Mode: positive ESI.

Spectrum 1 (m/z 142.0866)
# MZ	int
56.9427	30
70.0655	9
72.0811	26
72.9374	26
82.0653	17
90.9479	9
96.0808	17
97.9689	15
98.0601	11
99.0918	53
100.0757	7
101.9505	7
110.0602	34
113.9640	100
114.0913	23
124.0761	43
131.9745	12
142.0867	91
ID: Ion C7H12NO2+, likely [M+H]+ of C7H11NO2; structure open. RT = 0.6 min

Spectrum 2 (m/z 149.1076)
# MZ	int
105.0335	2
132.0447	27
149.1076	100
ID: The ion is C9H13N2+. This scan alone may not settle the call. RT = 0.6 min

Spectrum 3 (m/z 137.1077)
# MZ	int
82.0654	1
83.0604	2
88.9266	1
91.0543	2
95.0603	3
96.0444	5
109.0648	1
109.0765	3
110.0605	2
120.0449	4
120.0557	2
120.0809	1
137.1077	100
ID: Best ion formula, uncertain: C8H13N2+. RT = 0.6 min

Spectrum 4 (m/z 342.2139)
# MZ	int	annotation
70.0655	100	C4H8N+
86.0967	33	C5H12N+
105.0334	8	C7H5O+
115.0868	19	C5H11N2O+
116.0709	10	C5H10NO2+
127.0868	82	C6H11N2O+
129.1026	11	C6H13N2O+
143.1182	10	C7H15N2O+
155.0818	92	C7H11N2O2+
163.0756	16	C10H11O2+
169.0975	9	C8H13N2O2+
172.1085	9	C7H14N3O2+
173.0923	14	C7H13N2O3+
183.1494	8	C10H19N2O+
186.1244	9	C8H16N3O2+
187.1084	9	C8H15N2O3+
209.0922	14	C10H13N2O3+
215.1390	11	C10H19N2O3+
ID: Ion C15H28N5O4+, likely [M+H]+ of C15H27N5O4; structure open. Estimated probability 0.88. RT = 0.6 min

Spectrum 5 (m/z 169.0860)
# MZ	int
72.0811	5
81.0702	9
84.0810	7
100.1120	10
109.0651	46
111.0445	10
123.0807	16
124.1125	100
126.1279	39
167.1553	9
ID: Best ion formula, uncertain: C9H13O3+. Some main peaks are unassigned, so the spectrum may be mixed. RT = 0.6 min

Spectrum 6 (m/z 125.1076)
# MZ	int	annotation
68.9622	1
70.0656	3	C4H8N+ (loss of C3H5N)
80.0498	2	C5H6N+ (loss of C2H7N)
82.0653	11	C5H8N+ (loss of C2H5N)
83.0606	10	C4H7N2+ (loss of C3H6)
84.0807	2	C5H10N+ (loss of C2H3N)
84.9599	23
96.0684	1
97.0763	4	C5H9N2+ (loss of C2H4)
98.0600	2
100.0915	1
108.0809	2	C7H10N+ (loss of NH3)
110.0842	1
125.1076	100	C7H13N2+ (precursor)
ID: Best ion formula, uncertain: C7H13N2+. Estimated probability 0.61. RT = 0.6 min

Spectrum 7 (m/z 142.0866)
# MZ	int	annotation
55.0548	10	C4H7+ (loss of C3H5NO2)
70.0654	47	C4H8N+ (loss of C3H4O2)
72.0813	38	C4H10N+ (loss of C3H2O2)
81.0701	32	C6H9+ (loss of CH3NO2)
84.0445	14	C4H6NO+ (loss of C3H6O)
84.0809	41	C5H10N+ (loss of C2H2O2)
84.9599	100
85.0650	61	C5H9O+ (loss of C2H3NO)
86.0967	14	C5H12N+ (loss of C2O2)
88.0758	65	C4H10NO+ (loss of C3H2O)
98.0602	25	C5H8NO+ (loss of C2H4O)
99.0440	24	C5H7O2+ (loss of C2H5N)
100.0759	15	C5H10NO+ (loss of C2H2O)
100.1122	44
102.0914	23
111.0555	30
126.0916	69
127.0390	63
ID: The ion is C7H12NO2+. Estimated probability 0.91. RT = 0.6 min

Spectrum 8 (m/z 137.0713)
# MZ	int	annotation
70.0653	24	C4H8N+ (loss of C3HNO)
78.0144	9
80.0497	16	C5H6N+ (loss of C2H3NO)
82.0654	11	C5H8N+ (loss of C2HNO)
84.0558	15
84.0810	12
85.0762	16
94.0650	9	C6H8N+ (loss of HNCO)
98.0603	100	C5H8NO+ (loss of C2HN)
112.0757	9
113.0021	11
ID: Best ion formula, uncertain: C7H9N2O+. Estimated probability 0.77. RT = 0.6 min

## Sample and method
Species: Homo sapiens
MS platform: Q Exactive
Study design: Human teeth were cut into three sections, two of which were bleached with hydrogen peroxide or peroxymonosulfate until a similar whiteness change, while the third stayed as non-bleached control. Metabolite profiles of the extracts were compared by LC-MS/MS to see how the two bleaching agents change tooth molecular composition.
Material: tooth crown (enamel and dentin)
Method: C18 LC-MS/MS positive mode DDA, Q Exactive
Treatment: hydrogen peroxide bleaching
Dataset: phase 3 300 human teeth samples
MassIVE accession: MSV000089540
